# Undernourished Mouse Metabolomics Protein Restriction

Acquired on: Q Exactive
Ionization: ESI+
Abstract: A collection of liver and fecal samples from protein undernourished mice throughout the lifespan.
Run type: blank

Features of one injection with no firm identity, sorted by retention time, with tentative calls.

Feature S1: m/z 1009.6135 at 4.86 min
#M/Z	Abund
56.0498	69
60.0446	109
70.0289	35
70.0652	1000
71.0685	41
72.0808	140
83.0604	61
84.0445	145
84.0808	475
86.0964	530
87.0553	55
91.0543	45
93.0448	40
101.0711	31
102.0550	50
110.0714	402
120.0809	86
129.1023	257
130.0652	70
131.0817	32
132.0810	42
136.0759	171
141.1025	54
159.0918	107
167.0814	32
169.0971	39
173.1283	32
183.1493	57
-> Small ions: 159.0918 C10H11N2+, 141.1025 C7H13N2O+, 136.0759 C8H10NO+, 130.0652 C9H8N+, 120.0809 C8H10N+, 87.0553 C3H7N2O+, 86.0964 C5H12N+, 84.0808 C5H10N+, 84.0445 C4H6NO+, 83.0604 C4H7N2+, 72.0808 C4H10N+, 70.0652 C4H8N+, 60.0446 C2H6NO+, 56.0498 C3H6N+. No formula scored well. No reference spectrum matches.

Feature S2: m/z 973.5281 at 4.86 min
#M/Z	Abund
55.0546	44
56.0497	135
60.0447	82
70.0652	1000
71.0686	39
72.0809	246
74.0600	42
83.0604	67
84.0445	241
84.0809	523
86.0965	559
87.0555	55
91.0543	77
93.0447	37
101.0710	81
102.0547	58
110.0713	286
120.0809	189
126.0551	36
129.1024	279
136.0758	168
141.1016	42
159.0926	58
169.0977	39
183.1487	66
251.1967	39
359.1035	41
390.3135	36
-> Small ions: 129.1024 C6H13N2O+, 120.0809 C8H10N+, 102.0547 C4H8NO2+, 101.0710 C4H9N2O+, 91.0543 C7H7+, 87.0555 C3H7N2O+, 86.0965 C5H12N+, 84.0809 C5H10N+, 84.0445 C4H6NO+, 83.0604 C4H7N2+, 72.0809 C4H10N+, 70.0652 C4H8N+, 60.0447 C2H6NO+, 56.0497 C3H6N+. No formula scored well. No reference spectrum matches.

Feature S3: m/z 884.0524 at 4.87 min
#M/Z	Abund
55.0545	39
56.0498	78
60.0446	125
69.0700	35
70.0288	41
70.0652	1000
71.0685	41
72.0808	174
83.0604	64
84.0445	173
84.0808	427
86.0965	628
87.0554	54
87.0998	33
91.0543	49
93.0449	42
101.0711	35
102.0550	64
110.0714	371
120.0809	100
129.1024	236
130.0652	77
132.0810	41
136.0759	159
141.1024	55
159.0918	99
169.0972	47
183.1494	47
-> Small ions: 159.0918 C10H11N2+, 141.1024 C7H13N2O+, 136.0759 C8H10NO+, 130.0652 C9H8N+, 120.0809 C8H10N+, 102.0550 C4H8NO2+, 87.0554 C3H7N2O+, 86.0965 C5H12N+, 84.0808 C5H10N+, 84.0445 C4H6NO+, 83.0604 C4H7N2+, 72.0808 C4H10N+, 70.0652 C4H8N+, 60.0446 C2H6NO+, 56.0498 C3H6N+. No formula scored well. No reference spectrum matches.

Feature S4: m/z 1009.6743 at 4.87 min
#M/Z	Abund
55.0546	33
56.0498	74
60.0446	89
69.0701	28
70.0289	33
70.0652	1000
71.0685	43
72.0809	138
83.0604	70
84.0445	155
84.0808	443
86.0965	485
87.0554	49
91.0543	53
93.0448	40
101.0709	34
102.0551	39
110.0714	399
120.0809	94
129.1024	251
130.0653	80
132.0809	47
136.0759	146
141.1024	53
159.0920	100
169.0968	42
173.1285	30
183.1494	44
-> Best ion formula, uncertain: C54H89N8O10+. Another ion of the same compound would help confirm this. Estimated probability 0.70.
Annotated peaks: m/z 183.1494 C10H19N2O+; m/z 169.0968 C8H13N2O2+; m/z 159.0920 C10H11N2+; m/z 141.1024 C7H13N2O+; m/z 136.0759 C8H10NO+; m/z 132.0809 C9H10N+; m/z 130.0653 C9H8N+; m/z 129.1024 C6H13N2O+; m/z 120.0809 C8H10N+; m/z 110.0714 C5H8N3+; m/z 91.0543 C7H7+; m/z 87.0554 C3H7N2O+; m/z 86.0965 C5H12N+; m/z 84.0808 C5H10N+; m/z 84.0445 C4H6NO+; m/z 83.0604 C4H7N2+; m/z 72.0809 C4H10N+; m/z 70.0652 C4H8N+; m/z 60.0446 C2H6NO+; m/z 56.0498 C3H6N+

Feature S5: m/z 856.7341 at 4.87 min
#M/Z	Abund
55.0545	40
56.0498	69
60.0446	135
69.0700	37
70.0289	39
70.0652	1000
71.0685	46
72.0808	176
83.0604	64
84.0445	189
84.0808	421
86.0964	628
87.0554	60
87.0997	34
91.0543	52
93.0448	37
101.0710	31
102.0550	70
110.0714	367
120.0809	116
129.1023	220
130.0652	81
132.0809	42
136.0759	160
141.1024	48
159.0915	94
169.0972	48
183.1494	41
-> Small ions: 159.0915 C10H11N2+, 136.0759 C8H10NO+, 130.0652 C9H8N+, 120.0809 C8H10N+, 102.0550 C4H8NO2+, 91.0543 C7H7+, 87.0554 C3H7N2O+, 86.0964 C5H12N+, 84.0808 C5H10N+, 84.0445 C4H6NO+, 83.0604 C4H7N2+, 72.0808 C4H10N+, 70.0652 C4H8N+, 60.0446 C2H6NO+, 56.0498 C3H6N+. No formula scored well. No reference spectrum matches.

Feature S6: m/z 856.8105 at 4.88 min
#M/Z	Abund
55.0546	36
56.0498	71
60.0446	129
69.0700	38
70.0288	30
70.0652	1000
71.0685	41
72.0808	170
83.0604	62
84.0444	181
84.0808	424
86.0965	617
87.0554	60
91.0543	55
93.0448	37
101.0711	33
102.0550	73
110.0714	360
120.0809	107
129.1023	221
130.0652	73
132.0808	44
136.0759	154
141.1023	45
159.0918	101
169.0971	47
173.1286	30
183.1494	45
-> Small ions: 159.0918 C10H11N2+, 136.0759 C8H10NO+, 130.0652 C9H8N+, 120.0809 C8H10N+, 102.0550 C4H8NO2+, 91.0543 C7H7+, 87.0554 C3H7N2O+, 86.0965 C5H12N+, 84.0808 C5H10N+, 84.0444 C4H6NO+, 83.0604 C4H7N2+, 72.0808 C4H10N+, 70.0652 C4H8N+, 60.0446 C2H6NO+, 56.0498 C3H6N+. No formula scored well. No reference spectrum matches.

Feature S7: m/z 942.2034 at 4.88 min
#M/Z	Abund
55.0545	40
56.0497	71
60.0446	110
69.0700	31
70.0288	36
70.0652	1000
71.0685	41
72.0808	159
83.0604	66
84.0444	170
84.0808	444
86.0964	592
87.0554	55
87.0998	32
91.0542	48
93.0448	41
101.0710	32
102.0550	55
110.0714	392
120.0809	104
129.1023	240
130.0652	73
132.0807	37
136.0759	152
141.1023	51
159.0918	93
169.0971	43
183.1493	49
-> Small ions: 159.0918 C10H11N2+, 136.0759 C8H10NO+, 130.0652 C9H8N+, 120.0809 C8H10N+, 102.0550 C4H8NO2+, 87.0554 C3H7N2O+, 86.0964 C5H12N+, 84.0808 C5H10N+, 84.0444 C4H6NO+, 83.0604 C4H7N2+, 72.0808 C4H10N+, 70.0652 C4H8N+, 60.0446 C2H6NO+, 56.0497 C3H6N+. No formula scored well. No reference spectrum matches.

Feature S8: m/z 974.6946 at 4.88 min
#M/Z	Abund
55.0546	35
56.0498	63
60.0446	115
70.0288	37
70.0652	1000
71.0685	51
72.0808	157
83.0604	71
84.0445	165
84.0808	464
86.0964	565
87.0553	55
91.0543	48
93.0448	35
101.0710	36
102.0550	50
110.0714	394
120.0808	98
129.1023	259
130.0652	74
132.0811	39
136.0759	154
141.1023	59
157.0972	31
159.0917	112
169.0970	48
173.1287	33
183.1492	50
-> Small ions: 159.0917 C10H11N2+, 136.0759 C8H10NO+, 130.0652 C9H8N+, 120.0808 C8H10N+, 102.0550 C4H8NO2+, 87.0553 C3H7N2O+, 86.0964 C5H12N+, 84.0808 C5H10N+, 84.0445 C4H6NO+, 83.0604 C4H7N2+, 72.0808 C4H10N+, 70.0652 C4H8N+, 60.0446 C2H6NO+, 56.0498 C3H6N+. No formula scored well. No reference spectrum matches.

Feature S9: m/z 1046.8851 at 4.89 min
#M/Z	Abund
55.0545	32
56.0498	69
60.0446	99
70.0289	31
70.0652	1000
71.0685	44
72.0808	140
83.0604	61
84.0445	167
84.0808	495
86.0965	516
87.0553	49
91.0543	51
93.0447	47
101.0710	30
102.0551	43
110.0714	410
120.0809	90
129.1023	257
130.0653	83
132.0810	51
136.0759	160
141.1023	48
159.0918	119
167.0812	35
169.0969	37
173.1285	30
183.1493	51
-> Small ions: 159.0918 C10H11N2+, 136.0759 C8H10NO+, 132.0810 C9H10N+, 130.0653 C9H8N+, 120.0809 C8H10N+, 91.0543 C7H7+, 86.0965 C5H12N+, 84.0808 C5H10N+, 84.0445 C4H6NO+, 83.0604 C4H7N2+, 72.0808 C4H10N+, 70.0652 C4H8N+, 60.0446 C2H6NO+, 56.0498 C3H6N+. No formula scored well. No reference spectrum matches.

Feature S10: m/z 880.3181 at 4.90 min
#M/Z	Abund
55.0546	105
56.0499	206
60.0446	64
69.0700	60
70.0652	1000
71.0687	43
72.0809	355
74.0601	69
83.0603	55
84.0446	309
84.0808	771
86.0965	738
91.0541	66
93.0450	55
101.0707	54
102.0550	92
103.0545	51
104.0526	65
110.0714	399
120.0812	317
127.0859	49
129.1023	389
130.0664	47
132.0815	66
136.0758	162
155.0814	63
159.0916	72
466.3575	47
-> Small ions: 159.0916 C10H11N2+, 132.0815 C9H10N+, 120.0812 C8H10N+, 103.0545 C8H7+, 102.0550 C4H8NO2+, 101.0707 C4H9N2O+, 93.0450 C5H5N2+, 91.0541 C7H7+, 86.0965 C5H12N+, 84.0808 C5H10N+, 84.0446 C4H6NO+, 83.0603 C4H7N2+, 74.0601 C3H8NO+, 72.0809 C4H10N+, 70.0652 C4H8N+, 69.0700 C5H9+, 60.0446 C2H6NO+, 56.0499 C3H6N+, 55.0546 C4H7+. No formula scored well. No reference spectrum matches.

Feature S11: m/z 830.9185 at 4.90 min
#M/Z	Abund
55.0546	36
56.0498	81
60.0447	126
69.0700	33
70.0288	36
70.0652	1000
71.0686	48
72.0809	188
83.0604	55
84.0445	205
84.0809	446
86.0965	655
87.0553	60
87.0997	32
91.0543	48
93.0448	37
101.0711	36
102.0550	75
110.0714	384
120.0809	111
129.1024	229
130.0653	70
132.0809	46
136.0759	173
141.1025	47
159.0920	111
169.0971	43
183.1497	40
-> Small ions: 159.0920 C10H11N2+, 136.0759 C8H10NO+, 130.0653 C9H8N+, 120.0809 C8H10N+, 102.0550 C4H8NO2+, 87.0553 C3H7N2O+, 86.0965 C5H12N+, 84.0809 C5H10N+, 84.0445 C4H6NO+, 83.0604 C4H7N2+, 72.0809 C4H10N+, 70.0652 C4H8N+, 60.0447 C2H6NO+, 56.0498 C3H6N+. No formula scored well. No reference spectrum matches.

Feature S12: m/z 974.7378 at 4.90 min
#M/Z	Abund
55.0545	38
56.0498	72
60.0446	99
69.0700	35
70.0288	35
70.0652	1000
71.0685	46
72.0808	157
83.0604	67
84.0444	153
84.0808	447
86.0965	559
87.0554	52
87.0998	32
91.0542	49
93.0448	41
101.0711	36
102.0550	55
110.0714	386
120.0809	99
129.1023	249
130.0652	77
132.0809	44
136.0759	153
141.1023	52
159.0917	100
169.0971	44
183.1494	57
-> Small ions: 159.0917 C10H11N2+, 136.0759 C8H10NO+, 130.0652 C9H8N+, 120.0809 C8H10N+, 102.0550 C4H8NO2+, 87.0554 C3H7N2O+, 86.0965 C5H12N+, 84.0808 C5H10N+, 84.0444 C4H6NO+, 83.0604 C4H7N2+, 72.0808 C4H10N+, 70.0652 C4H8N+, 60.0446 C2H6NO+, 56.0498 C3H6N+. No formula scored well. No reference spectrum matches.

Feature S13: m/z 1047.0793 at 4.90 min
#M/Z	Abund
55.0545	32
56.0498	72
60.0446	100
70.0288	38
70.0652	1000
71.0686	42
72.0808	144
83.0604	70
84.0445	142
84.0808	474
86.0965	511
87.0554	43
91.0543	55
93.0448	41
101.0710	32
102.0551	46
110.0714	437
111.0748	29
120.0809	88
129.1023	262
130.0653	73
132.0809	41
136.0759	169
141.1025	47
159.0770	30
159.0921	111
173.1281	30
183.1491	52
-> Small ions: 159.0921 C10H11N2+, 136.0759 C8H10NO+, 130.0653 C9H8N+, 120.0809 C8H10N+, 91.0543 C7H7+, 86.0965 C5H12N+, 84.0808 C5H10N+, 84.0445 C4H6NO+, 83.0604 C4H7N2+, 72.0808 C4H10N+, 70.0652 C4H8N+, 60.0446 C2H6NO+, 56.0498 C3H6N+. No formula scored well. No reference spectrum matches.

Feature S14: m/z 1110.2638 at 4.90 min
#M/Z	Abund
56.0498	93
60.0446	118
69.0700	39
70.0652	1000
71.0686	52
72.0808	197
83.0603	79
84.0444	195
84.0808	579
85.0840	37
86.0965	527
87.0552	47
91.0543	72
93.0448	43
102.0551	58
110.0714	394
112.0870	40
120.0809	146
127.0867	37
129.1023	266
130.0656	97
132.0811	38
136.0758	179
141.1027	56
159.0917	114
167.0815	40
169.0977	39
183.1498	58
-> Small ions: 159.0917 C10H11N2+, 141.1027 C7H13N2O+, 130.0656 C9H8N+, 120.0809 C8H10N+, 102.0551 C4H8NO2+, 91.0543 C7H7+, 86.0965 C5H12N+, 84.0808 C5H10N+, 84.0444 C4H6NO+, 83.0603 C4H7N2+, 72.0808 C4H10N+, 70.0652 C4H8N+, 60.0446 C2H6NO+, 56.0498 C3H6N+. No formula scored well. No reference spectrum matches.

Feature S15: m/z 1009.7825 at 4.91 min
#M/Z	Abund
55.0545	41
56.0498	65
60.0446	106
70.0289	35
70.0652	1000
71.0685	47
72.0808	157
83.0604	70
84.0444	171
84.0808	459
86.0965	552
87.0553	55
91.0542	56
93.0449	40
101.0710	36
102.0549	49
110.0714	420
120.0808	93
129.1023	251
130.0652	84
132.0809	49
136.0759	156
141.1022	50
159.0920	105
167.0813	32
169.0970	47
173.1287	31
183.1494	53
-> Small ions: 159.0920 C10H11N2+, 136.0759 C8H10NO+, 130.0652 C9H8N+, 120.0808 C8H10N+, 91.0542 C7H7+, 87.0553 C3H7N2O+, 86.0965 C5H12N+, 84.0808 C5H10N+, 84.0444 C4H6NO+, 83.0604 C4H7N2+, 72.0808 C4H10N+, 70.0652 C4H8N+, 60.0446 C2H6NO+, 56.0498 C3H6N+. No formula scored well. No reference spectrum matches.

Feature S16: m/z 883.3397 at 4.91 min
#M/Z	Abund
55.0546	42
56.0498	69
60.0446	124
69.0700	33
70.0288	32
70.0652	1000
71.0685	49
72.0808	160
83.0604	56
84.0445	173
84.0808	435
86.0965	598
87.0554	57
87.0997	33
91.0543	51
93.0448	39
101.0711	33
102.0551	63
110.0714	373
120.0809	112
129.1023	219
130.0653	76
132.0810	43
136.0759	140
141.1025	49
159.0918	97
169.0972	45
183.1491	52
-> Small ions: 159.0918 C10H11N2+, 136.0759 C8H10NO+, 130.0653 C9H8N+, 120.0809 C8H10N+, 102.0551 C4H8NO2+, 91.0543 C7H7+, 87.0554 C3H7N2O+, 86.0965 C5H12N+, 84.0808 C5H10N+, 84.0445 C4H6NO+, 83.0604 C4H7N2+, 72.0808 C4H10N+, 70.0652 C4H8N+, 60.0446 C2H6NO+, 56.0498 C3H6N+. No formula scored well. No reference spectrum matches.

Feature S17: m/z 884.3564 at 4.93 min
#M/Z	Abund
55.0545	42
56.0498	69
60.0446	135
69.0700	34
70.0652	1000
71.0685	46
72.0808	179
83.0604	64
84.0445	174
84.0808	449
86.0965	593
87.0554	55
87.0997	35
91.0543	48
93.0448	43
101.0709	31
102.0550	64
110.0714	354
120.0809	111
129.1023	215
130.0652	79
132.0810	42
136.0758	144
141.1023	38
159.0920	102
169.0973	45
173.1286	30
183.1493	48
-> Small ions: 159.0920 C10H11N2+, 130.0652 C9H8N+, 120.0809 C8H10N+, 102.0550 C4H8NO2+, 87.0554 C3H7N2O+, 86.0965 C5H12N+, 84.0808 C5H10N+, 84.0445 C4H6NO+, 83.0604 C4H7N2+, 72.0808 C4H10N+, 70.0652 C4H8N+, 60.0446 C2H6NO+, 56.0498 C3H6N+. No formula scored well. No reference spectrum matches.

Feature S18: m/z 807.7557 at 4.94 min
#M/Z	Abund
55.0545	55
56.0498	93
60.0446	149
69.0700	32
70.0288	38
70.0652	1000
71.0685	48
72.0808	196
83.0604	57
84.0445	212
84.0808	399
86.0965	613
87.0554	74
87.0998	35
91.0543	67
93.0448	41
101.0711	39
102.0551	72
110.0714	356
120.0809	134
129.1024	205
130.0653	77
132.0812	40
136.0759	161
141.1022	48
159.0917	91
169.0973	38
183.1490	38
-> Small ions: 159.0917 C10H11N2+, 136.0759 C8H10NO+, 130.0653 C9H8N+, 120.0809 C8H10N+, 102.0551 C4H8NO2+, 91.0543 C7H7+, 87.0554 C3H7N2O+, 86.0965 C5H12N+, 84.0808 C5H10N+, 84.0445 C4H6NO+, 83.0604 C4H7N2+, 72.0808 C4H10N+, 70.0652 C4H8N+, 60.0446 C2H6NO+, 56.0498 C3H6N+, 55.0545 C4H7+. No formula scored well. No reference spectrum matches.

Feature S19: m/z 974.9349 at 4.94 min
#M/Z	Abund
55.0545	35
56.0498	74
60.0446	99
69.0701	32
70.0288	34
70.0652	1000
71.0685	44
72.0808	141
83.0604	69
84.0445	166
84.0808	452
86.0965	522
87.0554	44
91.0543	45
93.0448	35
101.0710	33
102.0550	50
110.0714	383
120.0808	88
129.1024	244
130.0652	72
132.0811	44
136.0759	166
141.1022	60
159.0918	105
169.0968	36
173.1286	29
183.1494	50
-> Small ions: 159.0918 C10H11N2+, 136.0759 C8H10NO+, 130.0652 C9H8N+, 120.0808 C8H10N+, 102.0550 C4H8NO2+, 86.0965 C5H12N+, 84.0808 C5H10N+, 84.0445 C4H6NO+, 83.0604 C4H7N2+, 72.0808 C4H10N+, 70.0652 C4H8N+, 60.0446 C2H6NO+, 56.0498 C3H6N+. No formula scored well. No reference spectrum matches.
